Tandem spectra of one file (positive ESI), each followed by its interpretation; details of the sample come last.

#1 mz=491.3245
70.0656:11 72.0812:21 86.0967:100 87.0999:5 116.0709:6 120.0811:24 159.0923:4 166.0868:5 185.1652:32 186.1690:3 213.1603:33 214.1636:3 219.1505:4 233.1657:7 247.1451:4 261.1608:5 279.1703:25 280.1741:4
Tentatively CC(C)CC(N)C(=O)NC(CC(C)C)C(=O)NC(C(=O)NC(Cc1ccccc1)C(=O)O)C(C)C or a related isomer (C26H42N4O5, [M+H]+). Likely class: Polypeptides. RT 188 s.

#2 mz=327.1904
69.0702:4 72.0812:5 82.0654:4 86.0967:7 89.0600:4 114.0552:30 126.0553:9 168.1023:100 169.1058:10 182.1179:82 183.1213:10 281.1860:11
Precursor loses CH2O2 to 281.1860. Ion C16H27N2O5+, likely [M+H]+ of C16H26N2O5; structure open. RT 188 s.

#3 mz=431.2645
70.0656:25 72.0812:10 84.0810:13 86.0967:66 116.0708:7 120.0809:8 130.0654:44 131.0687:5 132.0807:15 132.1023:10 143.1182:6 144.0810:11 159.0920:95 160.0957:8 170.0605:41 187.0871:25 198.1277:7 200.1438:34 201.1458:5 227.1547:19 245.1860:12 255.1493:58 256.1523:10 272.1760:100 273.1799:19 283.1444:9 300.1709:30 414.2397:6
Tentatively CCC(C)C(NC(=O)C(N)Cc1c[nH]c2ccccc12)C(=O)NC(CC(C)C)C(=O)O or a related isomer (C23H34N4O4, [M+H]+). RT 189 s.
Candidates for C23H34N4O4 [M+H]+, with the chance of each: CCC(C)C(NC(=O)C(N)Cc1c[nH]c2ccccc12)C(=O)NC(CC(C)C)C(=O)O, p=13%; CCC(C)C(NC(=O)C(CC(C)C)NC(=O)C(N)Cc1c[nH]c2ccccc12)C(=O)O, p=11%; CCC(C)C(NC(=O)C(NC(=O)C(N)Cc1c[nH]c2ccccc12)C(C)CC)C(=O)O, p=9%; CC(C)CC(NC(=O)C(CC(C)C)NC(=O)C(N)Cc1c[nH]c2ccccc12)C(=O)O, p=9%; not listed, p=58%

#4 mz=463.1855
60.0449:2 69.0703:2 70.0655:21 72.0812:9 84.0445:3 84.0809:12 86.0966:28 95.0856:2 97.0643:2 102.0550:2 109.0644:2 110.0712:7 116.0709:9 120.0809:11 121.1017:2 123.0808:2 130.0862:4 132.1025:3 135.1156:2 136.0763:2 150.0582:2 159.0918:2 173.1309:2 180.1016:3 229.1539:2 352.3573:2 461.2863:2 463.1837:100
[M+Na]+ of C24H28N2O6; best candidate, uncertain: Diferuloyl putrescine, COc1cc(C=CC(=O)NCCCCNC(=O)C=Cc2ccc(O)c(OC)c2)ccc1O. This scan alone may not settle the call. RT 190 s.
Candidates for C24H28N2O6 [M+Na]+, with the chance of each: Diferuloyl putrescine, COc1cc(C=CC(=O)NCCCCNC(=O)C=Cc2ccc(O)c(OC)c2)ccc1O, p=61%; COc1ccc(C=CC(=O)NCCCCNC(=O)C=Cc2ccc(OC)c(O)c2)cc1O, p=4%; not listed, p=35%

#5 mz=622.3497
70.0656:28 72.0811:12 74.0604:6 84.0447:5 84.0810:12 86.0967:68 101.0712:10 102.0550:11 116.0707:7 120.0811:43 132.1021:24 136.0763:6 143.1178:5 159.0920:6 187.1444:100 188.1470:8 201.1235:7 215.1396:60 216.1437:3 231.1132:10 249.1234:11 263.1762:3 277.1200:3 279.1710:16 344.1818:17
Ion formula probably C30H48N5O9+. Another ion of the same compound would help confirm this. RT 184 s.

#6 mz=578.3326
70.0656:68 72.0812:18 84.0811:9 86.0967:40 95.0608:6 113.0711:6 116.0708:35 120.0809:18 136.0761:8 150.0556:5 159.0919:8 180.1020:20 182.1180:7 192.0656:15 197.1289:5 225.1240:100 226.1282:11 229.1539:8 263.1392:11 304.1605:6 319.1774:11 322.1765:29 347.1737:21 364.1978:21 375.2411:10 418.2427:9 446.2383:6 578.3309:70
Low-mass fragments fit 116.0708 C5H10NO2+, 86.0967 C5H12N+, 84.0811 C5H10N+, 72.0812 C4H10N+, 70.0656 C4H8N+. Possible markers: 86.0967 (leucine or isoleucine immonium), 70.0656 (proline immonium). RT 185 s.

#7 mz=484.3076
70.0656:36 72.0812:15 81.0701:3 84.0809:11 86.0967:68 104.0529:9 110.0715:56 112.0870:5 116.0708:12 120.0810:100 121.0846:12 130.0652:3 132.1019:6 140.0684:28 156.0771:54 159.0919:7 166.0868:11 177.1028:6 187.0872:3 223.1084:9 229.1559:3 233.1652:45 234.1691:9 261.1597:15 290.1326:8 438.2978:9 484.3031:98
Low-mass fragments fit 116.0708 C5H10NO2+, 86.0967 C5H12N+, 84.0809 C5H10N+, 72.0812 C4H10N+, 70.0656 C4H8N+. Possible markers: 86.0967 (leucine or isoleucine immonium), 70.0656 (proline immonium). RT 185 s.

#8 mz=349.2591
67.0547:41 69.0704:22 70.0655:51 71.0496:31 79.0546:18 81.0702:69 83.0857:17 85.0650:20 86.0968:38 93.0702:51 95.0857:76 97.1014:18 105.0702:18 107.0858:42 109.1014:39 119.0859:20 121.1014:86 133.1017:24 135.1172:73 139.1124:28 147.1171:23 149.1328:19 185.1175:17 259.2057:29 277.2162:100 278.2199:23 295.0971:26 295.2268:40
Precursor loses 3 H2O to 295.2268. Low-mass fragments fit 135.1172 C10H15+, 121.1014 C9H13+, 95.0857 C7H11+, 93.0702 C7H9+, 81.0702 C6H9+. Formula candidates: C19H33N4O2+, score 0.08. RT 184 s.

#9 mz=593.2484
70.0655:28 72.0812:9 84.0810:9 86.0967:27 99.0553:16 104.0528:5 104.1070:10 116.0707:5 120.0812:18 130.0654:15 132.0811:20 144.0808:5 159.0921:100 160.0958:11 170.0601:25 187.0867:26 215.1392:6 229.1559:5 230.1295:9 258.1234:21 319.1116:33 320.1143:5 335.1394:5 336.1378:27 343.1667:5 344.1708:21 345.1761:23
Low-mass fragments fit 132.0811 C9H10N+, 130.0654 C9H8N+, 99.0553 C4H7N2O+, 86.0967 C5H12N+, 70.0655 C4H8N+. Possible markers: 130.0654 (indole methylene), 86.0967 (leucine or isoleucine immonium), 70.0655 (proline immonium). RT 191 s.

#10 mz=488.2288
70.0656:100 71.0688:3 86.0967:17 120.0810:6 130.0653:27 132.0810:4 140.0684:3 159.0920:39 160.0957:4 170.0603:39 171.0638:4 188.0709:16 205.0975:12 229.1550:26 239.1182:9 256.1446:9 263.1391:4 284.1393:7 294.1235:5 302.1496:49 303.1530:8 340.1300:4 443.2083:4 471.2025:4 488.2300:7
Likely NC(Cc1c[nH]c2ccccc12)C(=O)N1CCCC1C(=O)NC(Cc1c[nH]c2ccccc12)C(=O)O or a close isomer (C27H29N5O4, [M+H]+). RT 184 s.
Candidates for C27H29N5O4 [M+H]+, with the chance of each: NC(Cc1c[nH]c2ccccc12)C(=O)N1CCCC1C(=O)NC(Cc1c[nH]c2ccccc12)C(=O)O, p=74%; not listed, p=26%

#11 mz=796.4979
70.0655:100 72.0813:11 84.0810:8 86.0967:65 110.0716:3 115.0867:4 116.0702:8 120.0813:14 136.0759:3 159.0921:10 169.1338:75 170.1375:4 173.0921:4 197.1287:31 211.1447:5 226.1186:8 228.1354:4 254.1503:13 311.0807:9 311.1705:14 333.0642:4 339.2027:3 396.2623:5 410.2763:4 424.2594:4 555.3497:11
Low-mass fragments fit 116.0702 C5H10NO2+, 86.0967 C5H12N+, 84.0810 C5H10N+, 72.0813 C4H10N+, 70.0655 C4H8N+. Possible markers: 86.0967 (leucine or isoleucine immonium), 70.0655 (proline immonium). RT 186 s.

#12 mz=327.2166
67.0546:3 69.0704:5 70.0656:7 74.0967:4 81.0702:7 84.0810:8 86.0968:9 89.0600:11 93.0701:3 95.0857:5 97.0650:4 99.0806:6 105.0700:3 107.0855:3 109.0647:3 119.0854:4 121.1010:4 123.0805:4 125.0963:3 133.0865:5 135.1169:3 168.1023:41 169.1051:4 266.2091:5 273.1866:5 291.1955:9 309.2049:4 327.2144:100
Precursor loses H2O to 309.2049, 2 H2O to 291.1955, 3 H2O to 273.1866. Low-mass fragments fit 89.0600 C4H9O2+, 86.0968 C5H12N+, 84.0810 C5H10N+, 81.0702 C6H9+, 70.0656 C4H8N+. Possible markers: 89.0600 (polyethylene glycol unit), 86.0968 (leucine or isoleucine immonium), 84.0810 (lysine or pipecolate immonium). RT 185 s.

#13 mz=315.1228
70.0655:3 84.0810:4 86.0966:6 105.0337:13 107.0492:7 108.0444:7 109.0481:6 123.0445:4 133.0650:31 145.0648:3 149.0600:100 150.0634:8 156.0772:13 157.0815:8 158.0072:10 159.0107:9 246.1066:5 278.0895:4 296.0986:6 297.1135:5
Tentatively 5-Hydroxyenterolactone, O=C1OCC(Cc2cccc(O)c2)C1Cc1cc(O)cc(O)c1 or a related isomer (C18H18O5, [M+H]+). Likely class: Furanoid lignans. RT 186 s.
Candidates for C18H18O5 [M+H]+, with the chance of each: 4-Hydroxyenterolactone, O=C1OCC(Cc2cccc(O)c2)C1Cc1ccc(O)c(O)c1, p=7%; 4'-Hydroxyenterolactone, O=C1OCC(Cc2ccc(O)c(O)c2)C1Cc1cccc(O)c1, p=5%; 5-Hydroxyenterolactone, O=C1OCC(Cc2cccc(O)c2)C1Cc1cc(O)cc(O)c1, p=4%; 6'-Hydroxyenterolactone, O=C1OCC(Cc2cc(O)ccc2O)C1Cc1cccc(O)c1, p=3%; not listed, p=81%

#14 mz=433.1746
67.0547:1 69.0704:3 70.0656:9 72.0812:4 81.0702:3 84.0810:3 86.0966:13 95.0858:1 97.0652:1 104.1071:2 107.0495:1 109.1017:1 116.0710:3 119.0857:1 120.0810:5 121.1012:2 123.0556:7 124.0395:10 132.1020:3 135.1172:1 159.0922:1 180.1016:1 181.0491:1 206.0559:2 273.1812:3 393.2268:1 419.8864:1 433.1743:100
[M+Na]+ of C23H26N2O5; best candidate, uncertain: COc1cc(C=CC(=O)NCCCCNC(=O)C=Cc2ccc(O)cc2)ccc1O. Likely class: Cinnamic acids and derivatives. Another ion of the same compound would help confirm this. RT 191 s.

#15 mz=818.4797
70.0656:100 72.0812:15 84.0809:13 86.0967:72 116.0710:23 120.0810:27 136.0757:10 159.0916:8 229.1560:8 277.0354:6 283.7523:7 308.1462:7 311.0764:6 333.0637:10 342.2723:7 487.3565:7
Low-mass fragments fit 116.0710 C5H10NO2+, 86.0967 C5H12N+, 84.0809 C5H10N+, 72.0812 C4H10N+, 70.0656 C4H8N+. Possible markers: 86.0967 (leucine or isoleucine immonium), 70.0656 (proline immonium). RT 187 s.

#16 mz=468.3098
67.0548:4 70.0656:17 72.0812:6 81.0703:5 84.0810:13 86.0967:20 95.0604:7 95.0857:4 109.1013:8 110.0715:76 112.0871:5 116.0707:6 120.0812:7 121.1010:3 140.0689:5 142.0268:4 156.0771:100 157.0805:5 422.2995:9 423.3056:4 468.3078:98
Low-mass fragments fit 109.1013 C8H13+, 95.0604 C5H7N2+, 86.0967 C5H12N+, 84.0810 C5H10N+, 70.0656 C4H8N+. Possible markers: 86.0967 (leucine or isoleucine immonium), 70.0656 (proline immonium). Formula candidates: C24H42N3O6+, score 0.09. RT 191 s.

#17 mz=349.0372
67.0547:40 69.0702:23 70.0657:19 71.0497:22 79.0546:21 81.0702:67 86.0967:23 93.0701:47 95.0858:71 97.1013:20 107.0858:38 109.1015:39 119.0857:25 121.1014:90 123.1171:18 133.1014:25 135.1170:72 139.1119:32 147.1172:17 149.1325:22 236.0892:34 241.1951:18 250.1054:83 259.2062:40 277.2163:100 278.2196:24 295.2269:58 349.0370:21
Low-mass fragments fit 135.1170 C10H15+, 121.1014 C9H13+, 95.0858 C7H11+, 93.0701 C7H9+, 81.0702 C6H9+. RT 189 s.

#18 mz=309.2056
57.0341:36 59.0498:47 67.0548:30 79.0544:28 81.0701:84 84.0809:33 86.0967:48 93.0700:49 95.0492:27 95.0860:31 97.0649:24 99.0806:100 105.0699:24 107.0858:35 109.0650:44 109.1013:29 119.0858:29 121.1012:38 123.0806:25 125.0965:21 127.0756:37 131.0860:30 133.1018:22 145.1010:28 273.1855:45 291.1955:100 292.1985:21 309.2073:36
Precursor loses H2O to 291.1955, 2 H2O to 273.1855. Low-mass fragments fit 121.1012 C9H13+, 93.0700 C7H9+, 86.0967 C5H12N+, 81.0701 C6H9+, 59.0498 C3H7O+. Possible markers: 86.0967 (leucine or isoleucine immonium). RT 185 s.

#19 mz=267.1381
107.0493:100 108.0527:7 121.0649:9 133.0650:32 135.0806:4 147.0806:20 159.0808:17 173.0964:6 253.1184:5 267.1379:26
Ion C18H19O2+, likely [M+H]+ of C18H18O2; structure open. RT 190 s.
Candidates for C18H18O2 [M+H]+, with the chance of each: 4b,5,6,10b,11,12-hexahydrochrysene-2,8-diol, Oc1ccc2c(c1)CCC1c3ccc(O)cc3CCC21, p=8%; Oc1ccc2c(c1)CCC1(C2)Cc2ccc(O)cc2C1, p=5%; Oc1ccc2c(c1)CC1(CC2)Cc2ccc(O)cc2C1, p=4%; not listed, p=83%

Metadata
Sample origin: Mus musculus
Mass spectrometer: Q Exactive
Method: C18 UHPLC, Q Exactive, positive mode
Strain: C57BL/6N
Material: feces
Data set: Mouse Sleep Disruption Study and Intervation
